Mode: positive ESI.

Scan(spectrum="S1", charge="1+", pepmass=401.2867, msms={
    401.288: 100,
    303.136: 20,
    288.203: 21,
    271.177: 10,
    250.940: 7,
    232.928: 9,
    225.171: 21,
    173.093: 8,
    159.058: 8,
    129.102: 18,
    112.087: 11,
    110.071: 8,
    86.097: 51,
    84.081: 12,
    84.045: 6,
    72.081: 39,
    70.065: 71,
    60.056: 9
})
[M+H]+ of C18H36N6O4; probably isoleucylleucylarginine, CCC(C)C(N)C(=O)NC(CC(C)C)C(=O)NC(CCCN=C(N)N)C(=O)O or a near isomer. Class: Polypeptides. RT 121 s.
Annotated peaks: 70.065: C4H8N+; 72.081: C4H10N+; 84.045: C4H6NO+; 84.081: C5H10N+; 86.097: C5H12N+; 110.071: C5H8N3+; 112.087: C5H10N3+; 129.102: C6H13N2O+; 173.093: C7H13N2O3+; 225.171: C11H21N4O+ (loss of C7H16N2O3); 271.177: C12H23N4O3+ (loss of C6H14N2O); 288.203: C12H26N5O3+ (loss of C6H11NO); 401.288: C18H37N6O4+ precursor

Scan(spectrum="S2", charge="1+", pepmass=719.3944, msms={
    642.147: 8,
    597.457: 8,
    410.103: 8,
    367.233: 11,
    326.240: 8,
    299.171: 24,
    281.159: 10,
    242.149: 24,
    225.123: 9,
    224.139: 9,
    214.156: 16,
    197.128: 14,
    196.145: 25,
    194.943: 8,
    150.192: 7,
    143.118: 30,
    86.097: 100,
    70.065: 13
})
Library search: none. Formula: undetermined. Low-mass fragments fit 143.118 C7H15N2O+, 86.097 C5H12N+, 70.065 C4H8N+. RT 154 s.

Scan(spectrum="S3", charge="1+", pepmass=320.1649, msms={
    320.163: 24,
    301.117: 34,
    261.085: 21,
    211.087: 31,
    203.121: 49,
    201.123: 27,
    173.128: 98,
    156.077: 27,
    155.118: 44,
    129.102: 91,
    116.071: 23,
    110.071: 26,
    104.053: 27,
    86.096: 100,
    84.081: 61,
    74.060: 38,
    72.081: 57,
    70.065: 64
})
C13H26N3O4S+; most likely C13H25N3O4S as [M+H]+. No structure assigned. This scan alone may not settle the call. RT 34 s.
Annotated peaks: 70.065: C4H8N+; 72.081: C4H10N+; 74.060: C3H8NO+; 84.081: C5H10N+; 86.096: C5H12N+; 104.053: C4H10NS+; 110.071: C5H8N3+; 116.071: C5H10NO2+; 129.102: C6H13N2O+ (loss of C7H13NO3S); 155.118: C8H15N2O+ (loss of C5H11NO3S); 156.077: C6H10N3O2+ (loss of C7H16O2S); 173.128: C8H17N2O2+ (loss of C5H9NO2S); 201.123: C9H17N2O3+ (loss of C4H9NOS); 203.121: C9H19N2OS+ (loss of C4H7NO3); 320.163: C13H26N3O4S+ precursor

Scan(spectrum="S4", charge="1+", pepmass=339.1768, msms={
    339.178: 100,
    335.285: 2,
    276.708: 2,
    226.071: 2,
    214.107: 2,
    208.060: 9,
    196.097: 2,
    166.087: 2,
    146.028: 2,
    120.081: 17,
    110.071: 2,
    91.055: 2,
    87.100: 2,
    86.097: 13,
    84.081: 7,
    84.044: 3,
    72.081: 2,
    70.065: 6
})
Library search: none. Formula: undetermined. Low-mass fragments fit 120.081 C8H10N+, 110.071 C5H8N3+, 91.055 C7H7+, 86.097 C5H12N+, 84.081 C5H10N+, 84.044 C4H6NO+, 72.081 C4H10N+, 70.065 C4H8N+. RT 184 s.

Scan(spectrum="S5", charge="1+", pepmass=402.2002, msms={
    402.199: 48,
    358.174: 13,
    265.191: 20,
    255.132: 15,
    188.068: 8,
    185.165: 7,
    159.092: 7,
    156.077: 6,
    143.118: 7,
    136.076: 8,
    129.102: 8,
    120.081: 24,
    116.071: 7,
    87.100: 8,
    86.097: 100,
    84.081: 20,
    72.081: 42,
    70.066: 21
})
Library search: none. Formula: undetermined. Low-mass fragments fit 159.092 C10H11N2+, 156.077 C6H10N3O2+, 143.118 C7H15N2O+, 136.076 C8H10NO+, 129.102 C6H13N2O+, 120.081 C8H10N+, 116.071 C5H10NO2+, 86.097 C5H12N+, 84.081 C5H10N+, 72.081 C4H10N+, 70.066 C4H8N+. RT 179 s.

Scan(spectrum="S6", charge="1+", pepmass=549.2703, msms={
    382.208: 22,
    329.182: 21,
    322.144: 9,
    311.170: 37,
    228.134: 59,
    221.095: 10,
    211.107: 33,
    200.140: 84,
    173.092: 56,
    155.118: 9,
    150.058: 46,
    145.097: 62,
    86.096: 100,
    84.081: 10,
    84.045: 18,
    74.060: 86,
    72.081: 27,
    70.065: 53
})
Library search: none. Formula: undetermined. Low-mass fragments fit 173.092 C7H13N2O3+, 155.118 C8H15N2O+, 145.097 C6H13N2O2+, 86.096 C5H12N+, 84.081 C5H10N+, 84.045 C4H6NO+, 74.060 C3H8NO+, 72.081 C4H10N+, 70.065 C4H8N+. RT 149 s.

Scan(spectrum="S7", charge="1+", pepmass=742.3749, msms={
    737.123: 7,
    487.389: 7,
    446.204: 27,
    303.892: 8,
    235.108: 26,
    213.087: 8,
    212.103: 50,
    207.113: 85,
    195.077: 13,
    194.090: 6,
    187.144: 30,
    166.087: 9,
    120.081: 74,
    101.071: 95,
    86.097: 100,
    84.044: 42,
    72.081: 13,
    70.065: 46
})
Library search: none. Candidate ion formulas, none certain: C35H56N3O14+ (score 0.08, explains 95%). Low-mass fragments fit 120.081 C8H10N+, 101.071 C4H9N2O+, 86.097 C5H12N+, 84.044 C4H6NO+, 72.081 C4H10N+, 70.065 C4H8N+. RT 215 s.

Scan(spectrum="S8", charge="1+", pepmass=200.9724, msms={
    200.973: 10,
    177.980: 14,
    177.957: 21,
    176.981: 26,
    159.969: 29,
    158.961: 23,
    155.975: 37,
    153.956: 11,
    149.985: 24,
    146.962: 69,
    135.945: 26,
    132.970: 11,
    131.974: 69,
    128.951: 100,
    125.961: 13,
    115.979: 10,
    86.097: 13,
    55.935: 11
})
Probably not a sample metabolite as such: iron adduct ion, FeC5H7NO4+. This scan alone may not settle the call. RT 98 s.

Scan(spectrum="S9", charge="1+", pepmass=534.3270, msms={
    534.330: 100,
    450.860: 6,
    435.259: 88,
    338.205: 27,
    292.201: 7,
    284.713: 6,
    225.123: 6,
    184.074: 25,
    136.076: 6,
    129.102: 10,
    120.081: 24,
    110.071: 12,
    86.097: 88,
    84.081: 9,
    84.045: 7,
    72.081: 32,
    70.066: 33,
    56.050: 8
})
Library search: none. Formula: undetermined. Low-mass fragments fit 136.076 C8H10NO+, 129.102 C6H13N2O+, 120.081 C8H10N+, 110.071 C5H8N3+, 86.097 C5H12N+, 84.081 C5H10N+, 84.045 C4H6NO+, 72.081 C4H10N+, 70.066 C4H8N+, 56.050 C3H6N+. RT 197 s.

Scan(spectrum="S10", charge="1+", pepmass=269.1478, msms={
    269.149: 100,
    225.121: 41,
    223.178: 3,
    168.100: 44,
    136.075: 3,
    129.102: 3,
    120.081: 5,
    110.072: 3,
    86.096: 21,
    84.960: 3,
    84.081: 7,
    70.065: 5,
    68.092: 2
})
C11H22N2NaO4+; most likely C11H22N2O4 as [M+Na]+. No structure assigned. RT 129 s.
Annotated peaks: 70.065: C4H8N+ (loss of C7H14NNaO4); 84.081: C5H10N+ (loss of C6H12NNaO4); 86.096: C5H12N+ (loss of C6H10NNaO4); 120.081: C8H10N+ (loss of C3H12NNaO4); 129.102: C6H13N2O+ (loss of C5H9NaO3); 136.075: C8H10NO+ (loss of C3H12NNaO3); 168.100: C7H15NNaO2+ (loss of C4H7NO2); 225.121: C9H18N2NaO3+ (loss of C2H4O); 269.149: C11H22N2NaO4+ precursor

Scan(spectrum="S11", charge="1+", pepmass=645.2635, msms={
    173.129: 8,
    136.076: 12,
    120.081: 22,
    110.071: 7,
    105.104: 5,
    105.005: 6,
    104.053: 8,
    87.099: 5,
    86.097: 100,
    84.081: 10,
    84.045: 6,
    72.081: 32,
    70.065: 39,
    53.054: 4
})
Best ion formula, uncertain: C28H42KN6O9+. This ion alone may not settle the call. RT 189 s.
Annotated peaks: 70.065: C4H8N+; 72.081: C4H10N+; 84.045: C4H6NO+; 84.081: C5H10N+; 86.097: C5H12N+; 110.071: C5H8N3+; 120.081: C8H10N+; 136.076: C8H10NO+; 173.129: C8H17N2O2+

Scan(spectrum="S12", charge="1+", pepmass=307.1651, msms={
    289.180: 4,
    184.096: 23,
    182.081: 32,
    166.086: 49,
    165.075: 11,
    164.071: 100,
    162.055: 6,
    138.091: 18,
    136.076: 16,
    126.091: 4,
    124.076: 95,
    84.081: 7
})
The ion is C16H23N2O4+. This scan alone may not settle the call. RT 188 s.
Annotated peaks: 84.081: C5H10N+; 124.076: C7H10NO+ (loss of C9H13NO3); 126.091: C7H12NO+ (loss of C9H11NO3); 136.076: C8H10NO+ (loss of C8H13NO3); 138.091: C8H12NO+ (loss of C8H11NO3); 162.055: C9H8NO2+ (loss of C7H15NO2); 164.071: C9H10NO2+ (loss of C7H13NO2); 166.086: C9H12NO2+ (loss of C7H11NO2); 182.081: C9H12NO3+ (loss of C7H11NO); 184.096: C9H14NO3+ (loss of C7H9NO)

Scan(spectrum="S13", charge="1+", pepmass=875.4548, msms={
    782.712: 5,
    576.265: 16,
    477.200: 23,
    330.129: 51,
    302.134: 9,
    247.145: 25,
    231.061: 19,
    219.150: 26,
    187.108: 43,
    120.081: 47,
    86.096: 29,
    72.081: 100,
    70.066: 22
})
C41H63N8O13+; most likely C41H62N8O13 as [M+H]+. No structure assigned. This scan alone may not settle the call. RT 214 s.
Annotated peaks: 70.066: C4H8N+; 72.081: C4H10N+; 86.096: C5H12N+; 120.081: C8H10N+; 187.108: C8H15N2O3+; 219.150: C13H19N2O+; 231.061: C8H11N2O6+; 247.145: C14H19N2O2+; 302.134: C12H20N3O6+

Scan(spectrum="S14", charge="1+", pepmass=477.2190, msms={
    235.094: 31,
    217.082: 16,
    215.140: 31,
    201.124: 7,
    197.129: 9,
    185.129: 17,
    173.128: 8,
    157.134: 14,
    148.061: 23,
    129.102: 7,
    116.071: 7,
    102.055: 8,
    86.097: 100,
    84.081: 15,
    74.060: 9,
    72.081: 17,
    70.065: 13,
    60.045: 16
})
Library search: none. Formula: undetermined. Low-mass fragments fit 157.134 C8H17N2O+, 129.102 C6H13N2O+, 116.071 C5H10NO2+, 102.055 C4H8NO2+, 86.097 C5H12N+, 84.081 C5H10N+, 74.060 C3H8NO+, 72.081 C4H10N+, 70.065 C4H8N+, 60.045 C2H6NO+. RT 34 s.

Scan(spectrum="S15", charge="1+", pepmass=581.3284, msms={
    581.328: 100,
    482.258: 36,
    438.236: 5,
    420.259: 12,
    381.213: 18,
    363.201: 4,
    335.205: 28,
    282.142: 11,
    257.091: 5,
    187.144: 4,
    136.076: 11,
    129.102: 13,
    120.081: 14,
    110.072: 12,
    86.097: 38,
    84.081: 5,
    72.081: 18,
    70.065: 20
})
Best ion formula, uncertain: C27H45N6O8+. This ion alone may not settle the call. RT 171 s.
Annotated peaks: 70.065: C4H8N+; 72.081: C4H10N+; 84.081: C5H10N+; 86.097: C5H12N+; 110.072: C5H8N3+; 120.081: C8H10N+; 129.102: C6H13N2O+; 136.076: C8H10NO+; 187.144: C9H19N2O2+; 282.142: C8H20N5O6+; 381.213: C18H29N4O5+; 438.236: C20H32N5O6+ (loss of C7H13NO2); 581.328: C27H45N6O8+ precursor

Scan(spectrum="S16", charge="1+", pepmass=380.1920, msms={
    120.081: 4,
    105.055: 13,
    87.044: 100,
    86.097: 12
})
[M+NH4]+ of C16H26O9; best candidate, uncertain: CC(O)CC(=O)OC(C)CC(=O)OC(C)CC(=O)OC(C)CC(=O)O. RT 206 s.
Possible structures for C16H26O9 [M+NH4]+ (probability): CC(O)CC(=O)OC(C)CC(=O)OC(C)CC(=O)OC(C)CC(=O)O (0.62); bis(4-ethoxy-4-oxobutan-2-yl) 2-hydroxybutanedioate, CCOC(=O)CC(C)OC(=O)CC(O)C(=O)OC(C)CC(=O)OCC (0.03); none of these (0.35)
Annotated peaks: 87.044: C4H7O2+; 105.055: C4H9O3+

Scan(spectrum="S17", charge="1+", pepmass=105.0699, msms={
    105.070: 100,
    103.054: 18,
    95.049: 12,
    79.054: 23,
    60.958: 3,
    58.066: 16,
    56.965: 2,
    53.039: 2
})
The ion is C8H9+. RT 38 s.

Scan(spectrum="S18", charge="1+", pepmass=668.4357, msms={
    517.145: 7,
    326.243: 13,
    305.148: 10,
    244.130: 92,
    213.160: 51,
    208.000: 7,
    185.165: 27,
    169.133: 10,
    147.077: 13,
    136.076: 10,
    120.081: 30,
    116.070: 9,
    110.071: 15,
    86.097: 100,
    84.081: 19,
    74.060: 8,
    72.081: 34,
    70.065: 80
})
Best ion formula, uncertain: C32H58N7O8+. RT 181 s.
Annotated peaks: 70.065: C4H8N+; 72.081: C4H10N+; 74.060: C3H8NO+; 84.081: C5H10N+; 86.097: C5H12N+; 110.071: C5H8N3+; 116.070: C5H10NO2+; 120.081: C8H10N+; 136.076: C8H10NO+; 147.077: C5H11N2O3+; 185.165: C10H21N2O+; 213.160: C11H21N2O2+; 326.243: C17H32N3O3+

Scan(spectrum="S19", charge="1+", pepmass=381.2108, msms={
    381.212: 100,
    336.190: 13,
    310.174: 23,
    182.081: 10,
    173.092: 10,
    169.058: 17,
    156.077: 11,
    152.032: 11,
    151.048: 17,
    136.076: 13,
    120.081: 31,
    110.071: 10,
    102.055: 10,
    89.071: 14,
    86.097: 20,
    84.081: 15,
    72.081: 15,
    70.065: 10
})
C16H30N4NaO5+; most likely C16H30N4O5 as [M+Na]+. No structure assigned. This ion alone may not settle the call. RT 32 s.
Annotated peaks: 70.065: C4H8N+; 72.081: C4H10N+; 84.081: C5H10N+; 86.097: C5H12N+; 89.071: C3H9N2O+; 102.055: C4H8NO2+; 110.071: C5H8N3+; 120.081: C8H10N+; 136.076: C8H10NO+; 151.048: C5H8N2NaO2+; 152.032: C5H7NNaO3+; 156.077: C6H10N3O2+; 169.058: C5H10N2NaO3+; 173.092: C7H13N2O3+; 182.081: C9H12NO3+ (loss of C7H18N3NaO2); 310.174: C13H25N3NaO4+ (loss of C3H5NO); 336.190: C15H27N3NaO4+ (loss of CH3NO); 381.212: C16H30N4NaO5+ precursor

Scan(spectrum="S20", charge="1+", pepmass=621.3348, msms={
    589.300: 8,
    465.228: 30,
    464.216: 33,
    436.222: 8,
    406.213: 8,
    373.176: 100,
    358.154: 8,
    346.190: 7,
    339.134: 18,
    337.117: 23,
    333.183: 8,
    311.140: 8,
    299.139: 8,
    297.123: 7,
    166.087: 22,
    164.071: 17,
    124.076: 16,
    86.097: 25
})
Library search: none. Formula: undetermined. Low-mass fragments fit 86.097 C5H12N+. RT 227 s.

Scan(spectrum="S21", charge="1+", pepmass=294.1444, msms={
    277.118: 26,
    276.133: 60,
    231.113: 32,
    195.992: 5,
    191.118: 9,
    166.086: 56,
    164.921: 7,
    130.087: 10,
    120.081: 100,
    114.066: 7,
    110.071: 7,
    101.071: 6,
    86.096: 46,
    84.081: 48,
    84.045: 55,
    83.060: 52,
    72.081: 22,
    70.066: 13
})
Tentatively Gln-Phe, NC(=O)CCC(N)C(=O)NC(Cc1ccccc1)C(=O)O or a related isomer (C14H19N3O4, [M+H]+). Class: Carboxylic acids and derivatives. RT 51 s.
Possible structures for C14H19N3O4 [M+H]+ (probability): Gln-Phe, NC(=O)CCC(N)C(=O)NC(Cc1ccccc1)C(=O)O (0.67); none of these (0.33)
Annotated peaks: 70.066: C4H8N+; 72.081: C4H10N+; 83.060: C4H7N2+; 84.045: C4H6NO+; 84.081: C5H10N+; 86.096: C5H12N+; 101.071: C4H9N2O+ (loss of C10H11NO3); 110.071: C5H8N3+ (loss of C9H12O4); 114.066: C4H8N3O+ (loss of C10H12O3); 120.081: C8H10N+ (loss of C6H10N2O4); 130.087: C6H12NO2+ (loss of C8H8N2O2); 166.086: C9H12NO2+ (loss of C5H8N2O2); 191.118: C11H15N2O+ (loss of C3H5NO3); 231.113: C13H15N2O2+ (loss of CH5NO2); 276.133: C14H18N3O3+ (loss of H2O); 277.118: C14H17N2O4+ (loss of NH3)

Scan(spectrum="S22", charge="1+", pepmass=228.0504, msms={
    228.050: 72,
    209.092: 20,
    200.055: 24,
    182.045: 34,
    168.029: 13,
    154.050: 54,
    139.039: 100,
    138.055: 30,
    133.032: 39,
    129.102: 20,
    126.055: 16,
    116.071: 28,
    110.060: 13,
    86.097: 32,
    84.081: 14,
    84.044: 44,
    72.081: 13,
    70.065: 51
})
Best ion formula, uncertain: C9H10NO6+. RT 33 s.
Annotated peaks: 84.044: C4H6NO+ (loss of C5H4O5); 110.060: C6H8NO+ (loss of C3H2O5); 126.055: C6H8NO2+ (loss of C3H2O4); 138.055: C7H8NO2+ (loss of C2H2O4); 139.039: C7H7O3+ (loss of C2H3NO3); 154.050: C7H8NO3+ (loss of C2H2O3); 168.029: C7H6NO4+ (loss of C2H4O2); 182.045: C8H8NO4+ (loss of CH2O2); 200.055: C8H10NO5+ (loss of CO); 228.050: C9H10NO6+ precursor

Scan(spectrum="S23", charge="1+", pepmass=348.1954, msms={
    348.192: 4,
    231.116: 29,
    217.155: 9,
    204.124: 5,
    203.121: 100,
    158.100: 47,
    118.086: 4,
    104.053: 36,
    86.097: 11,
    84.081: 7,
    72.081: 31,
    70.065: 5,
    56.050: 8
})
Tentatively Met-Val-Val, CSCCC(N)C(=O)NC(C(=O)NC(C(=O)O)C(C)C)C(C)C or a related isomer (C15H29N3O4S, [M+H]+). Class: Carboxylic acids and derivatives. RT 136 s.
Possible structures for C15H29N3O4S [M+H]+ (probability): Met-Val-Val, CSCCC(N)C(=O)NC(C(=O)NC(C(=O)O)C(C)C)C(C)C (0.64); none of these (0.36)
Annotated peaks: 56.050: C3H6N+; 70.065: C4H8N+; 72.081: C4H10N+; 84.081: C5H10N+; 86.097: C5H12N+; 104.053: C4H10NS+; 118.086: C5H12NO2+; 158.100: C8H16NS+ (loss of C7H14N2O4); 203.121: C9H19N2OS+ (loss of C6H11NO3); 217.155: C10H21N2O3+ (loss of C5H9NOS); 231.116: C10H19N2O2S+ (loss of C5H11NO2); 348.192: C15H30N3O4S+ precursor

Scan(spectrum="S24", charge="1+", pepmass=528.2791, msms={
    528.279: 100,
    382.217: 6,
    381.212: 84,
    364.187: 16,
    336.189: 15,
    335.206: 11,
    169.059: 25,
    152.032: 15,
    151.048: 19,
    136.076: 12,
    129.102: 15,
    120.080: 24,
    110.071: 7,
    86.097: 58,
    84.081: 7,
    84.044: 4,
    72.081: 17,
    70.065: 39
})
C25H39N5NaO6+; most likely C25H39N5O6 as [M+Na]+. No structure assigned. Class: Polypeptides. RT 175 s.
Annotated peaks: 70.065: C4H8N+; 72.081: C4H10N+; 84.044: C4H6NO+; 84.081: C5H10N+; 86.097: C5H12N+; 110.071: C5H8N3+; 120.080: C8H10N+; 129.102: C6H13N2O+; 136.076: C8H10NO+; 151.048: C5H8N2NaO2+; 152.032: C5H7NNaO3+; 169.059: C5H10N2NaO3+; 335.206: C15H28N4NaO3+ (loss of C10H11NO3); 364.187: C18H26N3O5+ (loss of C7H13N2NaO); 528.279: C25H39N5NaO6+ precursor

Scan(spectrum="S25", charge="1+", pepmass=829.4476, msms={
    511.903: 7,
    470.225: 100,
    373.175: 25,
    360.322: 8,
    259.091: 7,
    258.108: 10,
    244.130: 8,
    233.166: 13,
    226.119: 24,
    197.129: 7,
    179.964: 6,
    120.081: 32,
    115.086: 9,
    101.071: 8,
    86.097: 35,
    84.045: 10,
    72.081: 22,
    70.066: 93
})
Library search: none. Formula: undetermined. Low-mass fragments fit 120.081 C8H10N+, 115.086 C5H11N2O+, 101.071 C4H9N2O+, 86.097 C5H12N+, 84.045 C4H6NO+, 72.081 C4H10N+, 70.066 C4H8N+. RT 179 s.
